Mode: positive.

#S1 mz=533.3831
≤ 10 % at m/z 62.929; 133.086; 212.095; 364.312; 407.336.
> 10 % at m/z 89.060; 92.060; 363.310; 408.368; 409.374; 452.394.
By mass alone: 133.086 C6H13O3+, 89.060 C4H9O2+. Observed at 1657 s. Collision energy 53.

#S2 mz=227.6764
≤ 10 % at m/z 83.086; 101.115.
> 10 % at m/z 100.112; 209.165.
No confident match or formula. The spectrum may be mixed. Observed at 1659 s. Collision energy 53.

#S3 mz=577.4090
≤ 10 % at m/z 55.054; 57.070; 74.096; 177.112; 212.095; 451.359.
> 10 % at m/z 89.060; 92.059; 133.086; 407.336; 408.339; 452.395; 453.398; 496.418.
By mass alone: 133.086 C6H13O3+, 89.060 C4H9O2+, 74.096 C4H12N+, 57.070 C4H9+, 55.054 C4H7+. Observed at 1657 s. Collision energy 53.

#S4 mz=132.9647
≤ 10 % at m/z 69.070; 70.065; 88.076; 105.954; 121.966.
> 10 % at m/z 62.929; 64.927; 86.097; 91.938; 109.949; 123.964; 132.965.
Unassigned. Observed at 1658 s. Collision energy 53.

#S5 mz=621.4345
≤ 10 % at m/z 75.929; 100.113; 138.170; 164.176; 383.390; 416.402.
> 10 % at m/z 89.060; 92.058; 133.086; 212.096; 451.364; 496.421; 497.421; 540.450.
By mass alone: 133.086 C6H13O3+, 100.113 C6H14N+, 89.060 C4H9O2+. Observed at 1661 s. Collision energy 53.

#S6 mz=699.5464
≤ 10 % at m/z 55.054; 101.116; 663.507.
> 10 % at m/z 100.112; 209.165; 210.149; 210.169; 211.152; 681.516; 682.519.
By mass alone: 100.112 C6H14N+, 55.054 C4H7+. Observed at 1657 s. Collision energy 53.

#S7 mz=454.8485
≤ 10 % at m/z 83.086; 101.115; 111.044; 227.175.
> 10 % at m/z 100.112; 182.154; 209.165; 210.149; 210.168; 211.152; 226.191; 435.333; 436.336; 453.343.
By mass alone: 111.044 C6H7O2+, 100.112 C6H14N+, 83.086 C6H11+. The spectrum may be mixed. Observed at 1661 s. Collision energy 53.

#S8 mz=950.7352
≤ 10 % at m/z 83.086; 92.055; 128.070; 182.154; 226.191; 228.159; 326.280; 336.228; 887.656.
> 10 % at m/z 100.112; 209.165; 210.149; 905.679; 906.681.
Mass differences fit C2H7N to 905.679. By mass alone: 128.070 C6H10NO2+, 100.112 C6H14N+, 83.086 C6H11+. Observed at 1657 s. Collision energy 53.

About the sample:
Acquired on: Thermo Q Exactive Orbitrap
Run type: pooled QC
Method: MS/MS positive mode
Run details: chromatography: HILIC; SeQuant ZIC-pHILIC (150 x 4.2 mm, 5 um); material: Cultured cells
Title: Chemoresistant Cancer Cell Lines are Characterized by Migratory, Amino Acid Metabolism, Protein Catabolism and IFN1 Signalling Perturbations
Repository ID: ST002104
